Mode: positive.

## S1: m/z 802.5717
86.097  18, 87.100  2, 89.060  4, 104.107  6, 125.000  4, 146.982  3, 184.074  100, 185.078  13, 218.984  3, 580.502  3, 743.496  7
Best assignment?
By mass alone: 104.107 C5H14NO+, 86.097 C5H12N+. Formula: undetermined. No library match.

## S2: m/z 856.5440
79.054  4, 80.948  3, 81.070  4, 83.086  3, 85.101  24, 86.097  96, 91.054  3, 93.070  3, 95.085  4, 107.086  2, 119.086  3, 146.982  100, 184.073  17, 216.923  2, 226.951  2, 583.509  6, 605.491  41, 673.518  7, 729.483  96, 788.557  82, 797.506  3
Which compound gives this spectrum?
By mass alone: 86.097 C5H12N+, 85.101 C6H13+. Formula: undetermined. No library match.

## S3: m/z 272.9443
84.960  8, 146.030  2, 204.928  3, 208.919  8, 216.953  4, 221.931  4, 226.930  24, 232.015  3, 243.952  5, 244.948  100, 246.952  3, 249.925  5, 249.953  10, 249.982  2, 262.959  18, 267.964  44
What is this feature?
Likely inorganic or metal-containing ion.

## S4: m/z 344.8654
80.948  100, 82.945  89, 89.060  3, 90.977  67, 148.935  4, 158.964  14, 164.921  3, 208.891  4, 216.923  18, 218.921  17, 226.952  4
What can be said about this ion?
Likely inorganic or metal-containing ion.

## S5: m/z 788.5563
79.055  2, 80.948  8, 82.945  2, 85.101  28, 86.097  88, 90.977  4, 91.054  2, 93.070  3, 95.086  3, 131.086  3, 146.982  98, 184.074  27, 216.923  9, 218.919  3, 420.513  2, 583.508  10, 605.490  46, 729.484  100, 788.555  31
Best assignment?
Likely formula C44H80NO7P ([M+Na]+, ion C44H80NNaO7P+). Class: Glycerophospholipids.
Assigned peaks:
  788.555: precursor
  729.484: C41H71NaO7P+
  146.982: C2H5NaO4P+
  86.097: C5H12N+
  85.101: C6H13+

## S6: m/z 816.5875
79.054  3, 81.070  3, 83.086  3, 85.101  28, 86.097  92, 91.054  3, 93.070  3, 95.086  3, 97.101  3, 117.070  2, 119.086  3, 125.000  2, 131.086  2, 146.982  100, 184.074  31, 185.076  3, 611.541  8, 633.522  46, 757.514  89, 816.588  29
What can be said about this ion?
Mass differences fit C3H9N to 757.514. By mass alone: 86.097 C5H12N+, 85.101 C6H13+. Formula: undetermined. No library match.

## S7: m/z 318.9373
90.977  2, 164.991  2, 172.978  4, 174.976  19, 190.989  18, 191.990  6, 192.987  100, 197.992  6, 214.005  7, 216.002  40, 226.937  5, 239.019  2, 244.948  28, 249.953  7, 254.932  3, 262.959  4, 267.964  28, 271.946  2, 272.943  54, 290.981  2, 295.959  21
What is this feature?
Likely inorganic or metal-containing ion.

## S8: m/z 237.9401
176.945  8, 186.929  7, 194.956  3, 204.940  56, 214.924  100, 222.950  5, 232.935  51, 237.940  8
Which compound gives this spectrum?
Likely inorganic or metal-containing ion.

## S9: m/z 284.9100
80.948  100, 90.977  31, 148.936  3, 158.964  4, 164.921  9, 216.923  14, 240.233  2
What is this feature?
Likely inorganic or metal-containing ion.

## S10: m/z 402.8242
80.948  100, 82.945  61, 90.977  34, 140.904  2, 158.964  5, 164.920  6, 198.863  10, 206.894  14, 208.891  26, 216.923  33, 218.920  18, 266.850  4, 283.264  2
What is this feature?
Likely inorganic or metal-containing ion.

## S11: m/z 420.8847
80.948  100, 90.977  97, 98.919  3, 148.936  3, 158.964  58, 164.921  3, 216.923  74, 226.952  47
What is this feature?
Likely inorganic or metal-containing ion.

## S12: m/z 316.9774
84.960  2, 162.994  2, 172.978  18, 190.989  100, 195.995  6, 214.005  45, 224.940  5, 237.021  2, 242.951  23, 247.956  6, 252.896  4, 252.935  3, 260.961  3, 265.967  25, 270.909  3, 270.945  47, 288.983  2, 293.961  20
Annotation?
Likely inorganic or metal-containing ion.

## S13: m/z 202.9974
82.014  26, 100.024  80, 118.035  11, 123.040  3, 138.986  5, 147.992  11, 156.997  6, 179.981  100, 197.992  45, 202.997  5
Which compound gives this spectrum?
Probably not a sample metabolite as such: magnesium adduct ion, MgC4H7N2O4S+.

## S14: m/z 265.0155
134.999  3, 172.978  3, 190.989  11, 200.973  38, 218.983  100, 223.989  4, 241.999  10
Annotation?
Likely metal adduct ion.

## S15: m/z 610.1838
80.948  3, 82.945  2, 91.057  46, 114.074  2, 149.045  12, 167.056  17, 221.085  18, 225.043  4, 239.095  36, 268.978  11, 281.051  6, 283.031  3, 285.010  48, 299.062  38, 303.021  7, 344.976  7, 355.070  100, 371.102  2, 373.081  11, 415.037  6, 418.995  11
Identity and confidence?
Likely siloxane background ion.

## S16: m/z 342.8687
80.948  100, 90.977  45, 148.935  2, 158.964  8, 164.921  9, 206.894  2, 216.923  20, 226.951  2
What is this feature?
Likely inorganic or metal-containing ion.

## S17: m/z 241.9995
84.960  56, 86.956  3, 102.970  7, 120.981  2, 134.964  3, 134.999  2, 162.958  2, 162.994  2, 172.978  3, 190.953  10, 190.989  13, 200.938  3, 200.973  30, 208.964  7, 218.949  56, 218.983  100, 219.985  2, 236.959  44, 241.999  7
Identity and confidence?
Likely inorganic or metal-containing ion.

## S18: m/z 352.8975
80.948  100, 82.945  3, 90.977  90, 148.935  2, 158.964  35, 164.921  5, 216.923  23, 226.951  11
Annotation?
Likely inorganic or metal-containing ion.

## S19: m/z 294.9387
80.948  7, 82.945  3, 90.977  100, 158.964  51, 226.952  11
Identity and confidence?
Likely inorganic or metal-containing ion.

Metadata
Acquired on: Q Exactive
Preparation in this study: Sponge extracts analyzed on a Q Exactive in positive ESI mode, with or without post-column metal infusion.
Material: sponge extract
Method: positive mode, V/Ca/Mg infusion
Data set: 06102022 QE pos-mode
